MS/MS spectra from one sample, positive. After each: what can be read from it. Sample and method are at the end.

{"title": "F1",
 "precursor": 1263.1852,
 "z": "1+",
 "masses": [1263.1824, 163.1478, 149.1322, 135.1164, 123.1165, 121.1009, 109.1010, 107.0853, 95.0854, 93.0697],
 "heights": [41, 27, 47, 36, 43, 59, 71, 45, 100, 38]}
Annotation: By mass alone: 163.1478 C12H19+, 149.1322 C11H17+, 135.1164 C10H15+, 109.1010 C8H13+, 107.0853 C8H11+, 95.0854 C7H11+, 93.0697 C7H9+. tR 10.6 min. CE 32.

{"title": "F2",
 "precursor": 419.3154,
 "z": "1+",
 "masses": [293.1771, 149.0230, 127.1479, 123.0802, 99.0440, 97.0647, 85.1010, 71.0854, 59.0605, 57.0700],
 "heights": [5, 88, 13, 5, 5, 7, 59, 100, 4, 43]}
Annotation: Ion C26H43O4+, likely [M+H]+ of C26H42O4; structure open. (p = 0.95). tR 10.6 min. CE 32.
Assigned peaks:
- 57.0700 C4H9+
- 71.0854 C5H11+
- 85.1010 C6H13+
- 97.0647 C6H9O+
- 99.0440 C5H7O2+
- 127.1479 C9H19+
- 149.0230 C8H5O3+
Possible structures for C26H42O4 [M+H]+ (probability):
- Diisononyl phthalate, CC(C)CCCCCCOC(=O)c1ccccc1C(=O)OCCCCCCC(C)C (0.30)
- Bis(3,5,5-trimethylhexyl) phthalate, CC(CCOC(=O)c1ccccc1C(=O)OCCC(C)CC(C)(C)C)CC(C)(C)C (0.05)
- bis(2,4-dimethylheptyl) benzene-1,2-dicarboxylate, CCCC(C)CC(C)COC(=O)c1ccccc1C(=O)OCC(C)CC(C)CCC (0.03)
- other (0.62)

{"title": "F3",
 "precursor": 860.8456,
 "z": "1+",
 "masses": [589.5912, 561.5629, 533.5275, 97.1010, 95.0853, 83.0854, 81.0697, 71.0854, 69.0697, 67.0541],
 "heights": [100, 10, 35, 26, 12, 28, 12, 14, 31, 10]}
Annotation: By mass alone: 97.1010 C7H13+, 95.0853 C7H11+, 83.0854 C6H11+, 81.0697 C6H9+, 71.0854 C5H11+, 69.0697 C5H9+, 67.0541 C5H7+. tR 10.6 min. CE 32.

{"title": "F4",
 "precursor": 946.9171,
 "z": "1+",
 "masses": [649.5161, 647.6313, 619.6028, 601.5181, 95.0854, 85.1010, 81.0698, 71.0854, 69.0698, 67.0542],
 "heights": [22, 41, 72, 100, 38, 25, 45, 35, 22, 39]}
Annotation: Best ion formula, uncertain: C61H120NO5+. (p = 0.85). tR 10.7 min. CE 32.
Assigned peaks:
- 67.0542 C5H7+
- 69.0698 C5H9+
- 71.0854 C5H11+
- 81.0698 C6H9+
- 85.1010 C6H13+
- 95.0854 C7H11+
- 619.6028 C41H79O3+
- 647.6313 C43H83O3+

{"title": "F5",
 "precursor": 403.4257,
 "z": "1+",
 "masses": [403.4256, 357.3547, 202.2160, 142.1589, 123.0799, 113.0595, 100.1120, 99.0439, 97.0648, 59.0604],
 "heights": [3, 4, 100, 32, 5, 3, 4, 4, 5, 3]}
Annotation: Best ion formula, uncertain: C24H55N2O2+. (p = 0.58). tR 10.9 min. CE 32.
Assigned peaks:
- 97.0648 C6H9O+
- 100.1120 C6H14N+
- 142.1589 C9H20N+
- 202.2160 C12H28NO+
- 403.4256 C24H55N2O2+ precursor

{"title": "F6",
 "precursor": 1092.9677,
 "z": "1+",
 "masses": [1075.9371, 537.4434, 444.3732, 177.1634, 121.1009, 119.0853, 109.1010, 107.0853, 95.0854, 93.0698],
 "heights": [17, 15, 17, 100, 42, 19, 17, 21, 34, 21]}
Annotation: Losses from the precursor: NH3 to 1075.9371. By mass alone: 119.0853 C9H11+, 109.1010 C8H13+, 107.0853 C8H11+, 95.0854 C7H11+, 93.0698 C7H9+. tR 10.7 min. CE 32.

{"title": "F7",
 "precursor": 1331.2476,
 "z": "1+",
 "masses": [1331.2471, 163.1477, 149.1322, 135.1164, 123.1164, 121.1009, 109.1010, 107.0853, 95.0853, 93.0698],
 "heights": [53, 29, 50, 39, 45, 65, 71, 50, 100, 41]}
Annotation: By mass alone: 163.1477 C12H19+, 149.1322 C11H17+, 135.1164 C10H15+, 109.1010 C8H13+, 107.0853 C8H11+, 95.0853 C7H11+, 93.0698 C7H9+. tR 10.8 min. CE 32.

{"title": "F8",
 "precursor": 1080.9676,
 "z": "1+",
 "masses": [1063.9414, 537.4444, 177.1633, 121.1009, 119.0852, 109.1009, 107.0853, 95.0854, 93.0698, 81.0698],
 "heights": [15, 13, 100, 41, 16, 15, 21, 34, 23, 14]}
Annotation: Losses from the precursor: NH3 to 1063.9414. By mass alone: 119.0852 C9H11+, 109.1009 C8H13+, 107.0853 C8H11+, 95.0854 C7H11+, 93.0698 C7H9+, 81.0698 C6H9+. tR 10.8 min. CE 32.

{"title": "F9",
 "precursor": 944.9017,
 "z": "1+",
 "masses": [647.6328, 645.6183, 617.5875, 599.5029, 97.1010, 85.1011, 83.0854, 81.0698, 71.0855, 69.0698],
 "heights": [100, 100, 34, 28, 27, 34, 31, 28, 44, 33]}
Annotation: Best ion formula, uncertain: C61H118NO5+. tR 10.6 min. CE 32.
Assigned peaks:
- 69.0698 C5H9+
- 71.0855 C5H11+
- 81.0698 C6H9+
- 83.0854 C6H11+
- 85.1011 C6H13+
- 97.1010 C7H13+
- 617.5875 C41H77O3+
- 645.6183 C43H81O3+
- 647.6328 C43H83O3+

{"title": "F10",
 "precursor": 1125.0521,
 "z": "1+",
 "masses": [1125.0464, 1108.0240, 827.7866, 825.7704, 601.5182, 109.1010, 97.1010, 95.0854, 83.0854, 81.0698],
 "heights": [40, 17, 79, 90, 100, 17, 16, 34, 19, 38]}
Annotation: Best ion formula, uncertain: C73H138NO6+. (p = 0.80). tR 10.9 min. CE 32.
Assigned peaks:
- 81.0698 C6H9+
- 83.0854 C6H11+
- 95.0854 C7H11+
- 97.1010 C7H13+
- 109.1010 C8H13+
- 825.7704 C55H101O4+
- 827.7866 C55H103O4+
- 1108.0240 C73H135O6+ (NH3 lost)
- 1125.0464 C73H138NO6+ precursor

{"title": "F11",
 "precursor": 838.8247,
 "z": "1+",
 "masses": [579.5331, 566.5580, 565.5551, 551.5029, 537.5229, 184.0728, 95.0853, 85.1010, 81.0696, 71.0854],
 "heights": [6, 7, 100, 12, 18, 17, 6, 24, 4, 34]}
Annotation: Best ion formula, uncertain: C53H108NO5+. tR 10.5 min. CE 32.
Assigned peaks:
- 71.0854 C5H11+
- 81.0696 C6H9+
- 85.1010 C6H13+
- 95.0853 C7H11+
- 537.5229 C35H69O3+
- 565.5551 C37H73O3+

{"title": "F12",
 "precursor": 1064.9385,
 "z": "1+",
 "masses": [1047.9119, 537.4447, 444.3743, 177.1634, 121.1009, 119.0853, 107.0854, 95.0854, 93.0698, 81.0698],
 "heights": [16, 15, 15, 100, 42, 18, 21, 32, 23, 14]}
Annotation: Losses from the precursor: NH3 to 1047.9119. By mass alone: 119.0853 C9H11+, 107.0854 C8H11+, 95.0854 C7H11+, 93.0698 C7H9+, 81.0698 C6H9+. tR 10.6 min. CE 32.

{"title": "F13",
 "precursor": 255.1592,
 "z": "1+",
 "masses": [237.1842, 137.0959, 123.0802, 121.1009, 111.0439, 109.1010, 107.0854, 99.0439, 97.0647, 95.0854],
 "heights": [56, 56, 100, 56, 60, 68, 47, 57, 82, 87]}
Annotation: Ion C14H23O4+, likely [M+H]+ of C14H22O4; structure open. (p = 0.77) The spectrum may be mixed. tR 11.0 min. CE 32.
Assigned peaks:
- 95.0854 C7H11+ (C7H12O4 lost)
- 97.0647 C6H9O+ (C8H14O3 lost)
- 99.0439 C5H7O2+ (C9H16O2 lost)
- 107.0854 C8H11+ (C6H12O4 lost)
- 109.1010 C8H13+ (C6H10O4 lost)
- 111.0439 C6H7O2+ (C8H16O2 lost)
- 137.0959 C9H13O+ (C5H10O3 lost)

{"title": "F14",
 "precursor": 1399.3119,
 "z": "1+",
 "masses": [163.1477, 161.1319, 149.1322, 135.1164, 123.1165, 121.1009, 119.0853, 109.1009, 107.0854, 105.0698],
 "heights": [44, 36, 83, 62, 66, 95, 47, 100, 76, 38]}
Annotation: By mass alone: 163.1477 C12H19+, 161.1319 C12H17+, 149.1322 C11H17+, 135.1164 C10H15+, 119.0853 C9H11+, 109.1009 C8H13+, 107.0854 C8H11+, 105.0698 C8H9+. tR 10.9 min. CE 32.

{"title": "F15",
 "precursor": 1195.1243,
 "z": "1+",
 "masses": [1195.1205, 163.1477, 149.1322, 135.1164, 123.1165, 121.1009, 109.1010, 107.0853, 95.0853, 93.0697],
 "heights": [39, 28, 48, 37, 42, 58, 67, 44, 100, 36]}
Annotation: By mass alone: 163.1477 C12H19+, 149.1322 C11H17+, 135.1164 C10H15+, 109.1010 C8H13+, 107.0853 C8H11+, 95.0853 C7H11+, 93.0697 C7H9+. tR 10.5 min. CE 32.

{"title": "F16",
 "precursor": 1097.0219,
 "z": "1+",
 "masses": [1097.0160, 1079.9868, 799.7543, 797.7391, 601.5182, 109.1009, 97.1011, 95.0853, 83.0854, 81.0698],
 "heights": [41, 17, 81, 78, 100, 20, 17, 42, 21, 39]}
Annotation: Ion formula C71H134NO6+; adduct and structure open. Class: Glycerolipids. (p = 0.92). tR 10.8 min. CE 32.
Assigned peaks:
- 81.0698 C6H9+
- 83.0854 C6H11+
- 95.0853 C7H11+
- 97.1011 C7H13+
- 109.1009 C8H13+
- 797.7391 C53H97O4+
- 799.7543 C53H99O4+
- 1079.9868 C71H131O6+ (NH3 lost)
- 1097.0160 C71H134NO6+ precursor

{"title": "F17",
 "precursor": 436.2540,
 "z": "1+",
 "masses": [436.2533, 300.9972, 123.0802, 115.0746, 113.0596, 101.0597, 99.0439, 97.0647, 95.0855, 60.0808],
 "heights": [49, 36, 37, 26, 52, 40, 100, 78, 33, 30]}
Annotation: Best ion formula, uncertain: C20H38NO9+. (p = 0.87). tR 11.0 min. CE 32.
Assigned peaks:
- 95.0855 C7H11+
- 97.0647 C6H9O+
- 99.0439 C5H7O2+
- 101.0597 C5H9O2+
- 113.0596 C6H9O2+
- 115.0746 C6H11O2+
- 436.2533 C20H38NO9+ precursor

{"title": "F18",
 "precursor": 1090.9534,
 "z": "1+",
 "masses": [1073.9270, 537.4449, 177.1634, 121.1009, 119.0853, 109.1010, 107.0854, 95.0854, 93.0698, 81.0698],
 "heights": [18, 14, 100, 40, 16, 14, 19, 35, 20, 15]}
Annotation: Losses from the precursor: NH3 to 1073.9270. By mass alone: 119.0853 C9H11+, 109.1010 C8H13+, 107.0854 C8H11+, 95.0854 C7H11+, 93.0698 C7H9+, 81.0698 C6H9+. tR 10.6 min. CE 32.

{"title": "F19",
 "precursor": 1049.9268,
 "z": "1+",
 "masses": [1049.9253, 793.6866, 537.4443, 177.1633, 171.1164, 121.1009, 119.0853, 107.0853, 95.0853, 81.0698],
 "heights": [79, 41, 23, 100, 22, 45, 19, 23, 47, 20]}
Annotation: By mass alone: 171.1164 C13H15+, 119.0853 C9H11+, 107.0853 C8H11+, 95.0853 C7H11+, 81.0698 C6H9+. tR 10.7 min. CE 32.

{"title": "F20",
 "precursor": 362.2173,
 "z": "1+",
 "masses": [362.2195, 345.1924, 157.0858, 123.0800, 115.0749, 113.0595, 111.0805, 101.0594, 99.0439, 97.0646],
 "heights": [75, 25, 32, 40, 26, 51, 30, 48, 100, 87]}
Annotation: Formula candidates: C17H32NO7+ (score 0.89, explains 96%). Under C17H32NO7+: fragments: 157.0858 C8H13O3+, 115.0749 C6H11O2+, 113.0595 C6H9O2+, 111.0805 C7H11O+, 101.0594 C5H9O2+, 99.0439 C5H7O2+, 97.0646 C6H9O+. tR 11.0 min. CE 32.

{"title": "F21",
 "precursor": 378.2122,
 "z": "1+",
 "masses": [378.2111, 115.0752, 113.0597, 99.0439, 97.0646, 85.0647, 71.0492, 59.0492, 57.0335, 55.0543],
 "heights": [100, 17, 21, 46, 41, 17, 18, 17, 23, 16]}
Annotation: Best ion formula, uncertain: C17H32NO8+. This scan alone may not settle the call. (p = 0.79). tR 10.9 min. CE 32.
Assigned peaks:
- 55.0543 C4H7+
- 57.0335 C3H5O+
- 59.0492 C3H7O+
- 71.0492 C4H7O+
- 85.0647 C5H9O+
- 97.0646 C6H9O+
- 99.0439 C5H7O2+
- 113.0597 C6H9O2+
- 115.0752 C6H11O2+
- 378.2111 C17H32NO8+ precursor

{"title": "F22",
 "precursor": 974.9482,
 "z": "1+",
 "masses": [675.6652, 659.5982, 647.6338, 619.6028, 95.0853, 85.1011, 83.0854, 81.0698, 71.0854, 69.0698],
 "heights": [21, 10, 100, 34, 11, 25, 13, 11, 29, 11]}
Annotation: By mass alone: 95.0853 C7H11+, 85.1011 C6H13+, 83.0854 C6H11+, 81.0698 C6H9+, 71.0854 C5H11+, 69.0698 C5H9+. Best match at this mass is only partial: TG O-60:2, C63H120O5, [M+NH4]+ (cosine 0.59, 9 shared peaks). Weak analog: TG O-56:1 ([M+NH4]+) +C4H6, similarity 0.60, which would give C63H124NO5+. tR 10.8 min. CE 32.

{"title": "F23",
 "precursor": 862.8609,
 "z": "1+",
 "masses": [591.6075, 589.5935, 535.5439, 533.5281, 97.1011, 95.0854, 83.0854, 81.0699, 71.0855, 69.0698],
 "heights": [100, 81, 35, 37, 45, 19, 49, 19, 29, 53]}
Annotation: By mass alone: 97.1011 C7H13+, 95.0854 C7H11+, 83.0854 C6H11+, 81.0699 C6H9+, 71.0855 C5H11+, 69.0698 C5H9+. tR 10.7 min. CE 32.

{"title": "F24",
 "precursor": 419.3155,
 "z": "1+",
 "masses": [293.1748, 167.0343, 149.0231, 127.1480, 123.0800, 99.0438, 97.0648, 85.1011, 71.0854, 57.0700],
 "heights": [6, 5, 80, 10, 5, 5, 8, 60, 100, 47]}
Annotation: Ion C26H43O4+, likely [M+H]+ of C26H42O4; structure open. (p = 0.94). tR 11.0 min. CE 32.
Assigned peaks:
- 57.0700 C4H9+
- 71.0854 C5H11+
- 85.1011 C6H13+
- 97.0648 C6H9O+
- 99.0438 C5H7O2+
- 127.1480 C9H19+
- 149.0231 C8H5O3+
- 167.0343 C8H7O4+
- 293.1748 C17H25O4+ (C9H18 lost)
Possible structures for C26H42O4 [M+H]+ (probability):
- Diisononyl phthalate, CC(C)CCCCCCOC(=O)c1ccccc1C(=O)OCCCCCCC(C)C (0.30)
- Bis(3,5,5-trimethylhexyl) phthalate, CC(CCOC(=O)c1ccccc1C(=O)OCCC(C)CC(C)(C)C)CC(C)(C)C (0.05)
- bis(2,4-dimethylheptyl) benzene-1,2-dicarboxylate, CCCC(C)CC(C)COC(=O)c1ccccc1C(=O)OCC(C)CC(C)CCC (0.03)
- other (0.62)

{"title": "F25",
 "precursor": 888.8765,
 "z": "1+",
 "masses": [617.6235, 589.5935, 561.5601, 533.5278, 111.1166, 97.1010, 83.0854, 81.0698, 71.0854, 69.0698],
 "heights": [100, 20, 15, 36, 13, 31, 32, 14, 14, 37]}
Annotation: By mass alone: 111.1166 C8H15+, 97.1010 C7H13+, 83.0854 C6H11+, 81.0698 C6H9+, 71.0854 C5H11+, 69.0698 C5H9+. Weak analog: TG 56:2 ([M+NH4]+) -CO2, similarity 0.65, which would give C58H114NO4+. tR 10.7 min. CE 32.

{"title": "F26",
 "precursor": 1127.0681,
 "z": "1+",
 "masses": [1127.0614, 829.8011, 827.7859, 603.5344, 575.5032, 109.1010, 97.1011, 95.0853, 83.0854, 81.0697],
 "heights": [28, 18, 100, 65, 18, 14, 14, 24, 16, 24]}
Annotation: Best ion formula, uncertain: C73H140NO6+. tR 11.0 min. CE 32.
Assigned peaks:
- 81.0697 C6H9+
- 83.0854 C6H11+
- 95.0853 C7H11+
- 97.1011 C7H13+
- 109.1010 C8H13+
- 827.7859 C55H103O4+
- 829.8011 C55H105O4+
- 1127.0614 C73H140NO6+ precursor

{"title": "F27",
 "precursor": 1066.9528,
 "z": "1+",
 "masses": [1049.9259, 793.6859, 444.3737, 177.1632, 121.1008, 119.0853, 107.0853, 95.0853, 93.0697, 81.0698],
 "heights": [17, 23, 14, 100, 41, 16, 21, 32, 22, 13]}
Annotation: Losses from the precursor: NH3 to 1049.9259. By mass alone: 119.0853 C9H11+, 107.0853 C8H11+, 95.0853 C7H11+, 93.0697 C7H9+, 81.0698 C6H9+. tR 10.7 min. CE 32.

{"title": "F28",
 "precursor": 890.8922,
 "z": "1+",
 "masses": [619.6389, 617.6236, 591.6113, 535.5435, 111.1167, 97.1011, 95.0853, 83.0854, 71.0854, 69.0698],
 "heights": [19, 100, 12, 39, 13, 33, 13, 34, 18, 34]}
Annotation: By mass alone: 111.1167 C8H15+, 97.1011 C7H13+, 95.0853 C7H11+, 83.0854 C6H11+, 71.0854 C5H11+, 69.0698 C5H9+. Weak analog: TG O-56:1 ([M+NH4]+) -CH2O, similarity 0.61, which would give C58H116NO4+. tR 10.8 min. CE 32.

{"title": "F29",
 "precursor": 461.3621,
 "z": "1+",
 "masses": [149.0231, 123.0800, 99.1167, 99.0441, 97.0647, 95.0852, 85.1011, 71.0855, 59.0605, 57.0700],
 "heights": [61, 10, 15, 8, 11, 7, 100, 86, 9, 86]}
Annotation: [M+H]+ of C29H48O4; a weak lead is CC(C)CCCCCCCCOC(=O)c1ccccc1C(=O)OCCCCCCCC(C)C or something close to it. Class: Benzene and substituted derivatives. (p = 0.51). tR 10.7 min. CE 32.
Assigned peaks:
- 57.0700 C4H9+
- 71.0855 C5H11+
- 85.1011 C6H13+
- 95.0852 C7H11+
- 97.0647 C6H9O+
- 99.0441 C5H7O2+
- 99.1167 C7H15+
- 149.0231 C8H5O3+
Possible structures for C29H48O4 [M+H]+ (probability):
- CC(C)CCCCCCCCOC(=O)c1ccccc1C(=O)OCCCCCCCC(C)C (0.09)
- 1-O-decyl 2-O-undecyl benzene-1,2-dicarboxylate, CCCCCCCCCCCOC(=O)c1ccccc1C(=O)OCCCCCCCCCC (0.08)
- CC(C)CCCCCCCCCCOC(=O)c1ccccc1C(=O)OCCCCCC(C)C (0.05)
- 1-O-decyl 2-O-(9-methyldecyl) benzene-1,2-dicarboxylate, CCCCCCCCCCOC(=O)c1ccccc1C(=O)OCCCCCCCCC(C)C (0.04)
- 2-O-(8-methylnonyl) 1-O-undecyl benzene-1,2-dicarboxylate, CCCCCCCCCCCOC(=O)c1ccccc1C(=O)OCCCCCCCC(C)C (0.03)
- other (0.71)

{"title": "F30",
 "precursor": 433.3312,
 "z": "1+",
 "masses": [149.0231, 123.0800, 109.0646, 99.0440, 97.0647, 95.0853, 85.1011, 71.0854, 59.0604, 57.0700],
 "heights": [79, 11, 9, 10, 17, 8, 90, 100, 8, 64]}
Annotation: [M+H]+ of C27H44O4; a weak lead is CCCCCCCCCCOC(=O)c1ccccc1C(=O)OCCC(C)CC(C)(C)C or something close to it. (p = 0.52). tR 11.0 min. CE 32.
Assigned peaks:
- 57.0700 C4H9+
- 71.0854 C5H11+
- 85.1011 C6H13+
- 95.0853 C7H11+
- 97.0647 C6H9O+
- 99.0440 C5H7O2+
- 109.0646 C7H9O+
- 149.0231 C8H5O3+

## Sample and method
Source: Mus musculus
Instrument: Thermo Q Exactive HF hybrid Orbitrap
Medium: standard chow diet
Material: liver
Data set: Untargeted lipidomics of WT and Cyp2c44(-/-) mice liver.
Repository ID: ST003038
